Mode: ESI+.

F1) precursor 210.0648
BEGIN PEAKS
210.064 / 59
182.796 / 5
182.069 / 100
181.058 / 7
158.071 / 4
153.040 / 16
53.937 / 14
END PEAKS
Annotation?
Tentative composition C12H8N3O+. Possibly formed in the source. Estimated probability 0.86. Retention 1345 s.
Peaks: 210.064: precursor; 182.069: C11H8N3+ loss of CO

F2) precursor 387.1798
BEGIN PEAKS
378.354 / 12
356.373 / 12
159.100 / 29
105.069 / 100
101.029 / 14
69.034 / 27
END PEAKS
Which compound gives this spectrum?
Ion C22H27O6+, likely [M+H]+ of C22H26O6; structure open. A better scan would help confirm this. Estimated probability 0.83. Retention 1432 s.
Peaks: 159.100: C8H15O3+; 105.069: C8H9+; 69.034: C4H5O+
Chance of each structure for C22H26O6 [M+H]+: Cc1ccc(C2OC3COC(c4ccc(C)cc4)OC3C(C(O)CO)O2)cc1 (0.41); Cc1ccc(C2OCC(C3OC(c4ccc(C)cc4)OC3C(O)CO)O2)cc1 (0.04); Cc1ccc(C2OCC(C(O)C(O)C3COC(c4ccc(C)cc4)O3)O2)cc1 (0.03); something else (0.52)

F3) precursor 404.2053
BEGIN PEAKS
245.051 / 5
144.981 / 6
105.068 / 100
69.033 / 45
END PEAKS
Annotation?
Ion formula C22H30NO6+; adduct and structure open. A better scan would help confirm this. Some main peaks are unassigned, so the spectrum may be mixed. Retention 1433 s.

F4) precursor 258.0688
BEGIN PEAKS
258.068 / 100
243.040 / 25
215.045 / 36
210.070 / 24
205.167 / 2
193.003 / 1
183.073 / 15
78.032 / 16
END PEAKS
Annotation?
Tentative composition C13H12N3OS+. This ion alone may not settle the call. Retention 1433 s.

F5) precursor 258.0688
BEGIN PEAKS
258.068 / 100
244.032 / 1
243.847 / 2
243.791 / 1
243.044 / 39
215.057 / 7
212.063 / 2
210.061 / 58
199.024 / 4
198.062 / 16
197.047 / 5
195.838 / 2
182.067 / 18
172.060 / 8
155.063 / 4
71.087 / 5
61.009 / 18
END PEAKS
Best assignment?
Ion formula C13H12N3OS+; adduct and structure open. A better scan would help confirm this. Retention 1394 s.

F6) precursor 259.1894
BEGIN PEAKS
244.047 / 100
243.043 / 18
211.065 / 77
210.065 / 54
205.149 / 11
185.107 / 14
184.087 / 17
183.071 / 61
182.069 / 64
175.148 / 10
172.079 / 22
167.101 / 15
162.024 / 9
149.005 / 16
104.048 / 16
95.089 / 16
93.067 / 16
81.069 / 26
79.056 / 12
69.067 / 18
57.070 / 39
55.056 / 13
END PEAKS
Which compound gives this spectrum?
Tentative composition C14H27O4+. A better scan would help confirm this. Some main peaks are unassigned, so the spectrum may be mixed. Retention 1387 s.

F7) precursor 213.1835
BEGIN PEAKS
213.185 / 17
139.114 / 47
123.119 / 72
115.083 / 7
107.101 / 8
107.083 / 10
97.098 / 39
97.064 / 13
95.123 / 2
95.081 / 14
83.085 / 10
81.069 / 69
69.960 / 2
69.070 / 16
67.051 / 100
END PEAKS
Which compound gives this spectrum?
Ion formula C13H25O2+; adduct and structure open. A better scan would help confirm this. Some main peaks are unassigned, so the spectrum may be mixed. Retention 1334 s.

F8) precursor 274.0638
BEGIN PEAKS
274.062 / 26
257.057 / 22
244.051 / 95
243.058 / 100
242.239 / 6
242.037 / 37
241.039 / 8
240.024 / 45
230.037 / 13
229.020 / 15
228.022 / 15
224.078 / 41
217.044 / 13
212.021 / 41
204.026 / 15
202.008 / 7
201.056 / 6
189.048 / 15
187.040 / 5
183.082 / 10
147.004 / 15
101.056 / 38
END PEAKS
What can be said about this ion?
Tentative formulas, best first: C13H12N3O2S+ 0.47. Precursor loses CH2O to 244.051, CH4O to 242.037, C2H6O to 228.022. Retention 1429 s.

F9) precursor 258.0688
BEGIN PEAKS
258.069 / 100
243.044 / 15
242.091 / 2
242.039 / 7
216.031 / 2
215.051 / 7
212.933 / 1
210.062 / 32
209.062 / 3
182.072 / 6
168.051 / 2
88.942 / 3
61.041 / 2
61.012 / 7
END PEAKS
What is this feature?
Ion C13H12N3OS+, likely [M+H]+ of C13H11N3OS; structure open. Retention 1395 s.

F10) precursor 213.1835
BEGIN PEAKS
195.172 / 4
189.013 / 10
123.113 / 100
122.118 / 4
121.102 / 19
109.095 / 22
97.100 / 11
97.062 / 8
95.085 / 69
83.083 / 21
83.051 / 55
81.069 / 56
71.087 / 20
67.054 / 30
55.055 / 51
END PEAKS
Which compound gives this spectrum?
Ion formula C13H25O2+; adduct and structure open. A better scan would help confirm this. Estimated probability 0.95. Retention 1336 s.
Peaks: 195.172: C13H23O+ loss of H2O; 97.100: C7H13+; 95.085: C7H11+; 81.069: C6H9+; 71.087: C5H11+; 67.054: C5H7+; 55.055: C4H7+

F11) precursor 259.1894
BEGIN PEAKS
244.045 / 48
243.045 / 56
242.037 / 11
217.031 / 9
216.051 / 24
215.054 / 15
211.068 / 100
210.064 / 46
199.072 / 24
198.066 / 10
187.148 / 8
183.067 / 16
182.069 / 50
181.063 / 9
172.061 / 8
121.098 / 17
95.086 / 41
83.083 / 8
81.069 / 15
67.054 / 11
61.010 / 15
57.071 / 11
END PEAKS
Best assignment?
Tentative composition C14H27O4+. A better scan would help confirm this. Retention 1374 s.

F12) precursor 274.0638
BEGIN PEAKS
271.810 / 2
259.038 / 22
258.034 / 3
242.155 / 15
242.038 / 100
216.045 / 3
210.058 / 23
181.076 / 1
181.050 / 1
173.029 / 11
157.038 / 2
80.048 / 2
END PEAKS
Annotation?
Tentative formulas, best first: C13H12N3O2S+ 0.81. The first would be C13H11N3O2S as [M+H]+. Precursor loses CH4O to 242.038. Retention 1377 s.

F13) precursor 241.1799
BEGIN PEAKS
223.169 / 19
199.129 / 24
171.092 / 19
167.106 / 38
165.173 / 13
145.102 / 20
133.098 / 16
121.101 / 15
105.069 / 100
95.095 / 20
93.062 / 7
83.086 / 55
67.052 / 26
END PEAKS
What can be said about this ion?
Tentative composition C14H25O3+. A better scan would help confirm this. Estimated probability 0.70. Retention 1383 s.
Peaks: 223.169: C14H23O2+ loss of H2O; 167.106: C10H15O2+ loss of C4H10O; 145.102: C11H13+ loss of C3H12O3; 121.101: C9H13+; 105.069: C8H9+; 83.086: C6H11+

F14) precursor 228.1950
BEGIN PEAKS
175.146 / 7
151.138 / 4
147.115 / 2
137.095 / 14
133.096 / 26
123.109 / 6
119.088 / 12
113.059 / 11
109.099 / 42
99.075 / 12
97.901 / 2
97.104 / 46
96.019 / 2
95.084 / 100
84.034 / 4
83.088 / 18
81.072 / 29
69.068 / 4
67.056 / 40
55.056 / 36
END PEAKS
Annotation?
Ion formula C13H26NO2+; adduct and structure open. A better scan would help confirm this. Some main peaks are unassigned, so the spectrum may be mixed. Retention 1338 s.

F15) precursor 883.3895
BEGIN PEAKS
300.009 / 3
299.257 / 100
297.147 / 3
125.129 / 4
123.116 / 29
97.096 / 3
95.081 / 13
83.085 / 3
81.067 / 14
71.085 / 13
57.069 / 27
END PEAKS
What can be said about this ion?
Fragments with one fitting formula: 71.085 C5H11+, 57.069 C4H9+. Retention 1438 s.

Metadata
Species: Streptomyces sp.
Acquired on: 6530A Q-TOF LC/MS
Sample: latitude and longitude as deposited: 26.59 N, 102.03 W
Study: Mexican Actinobacterial Isolates
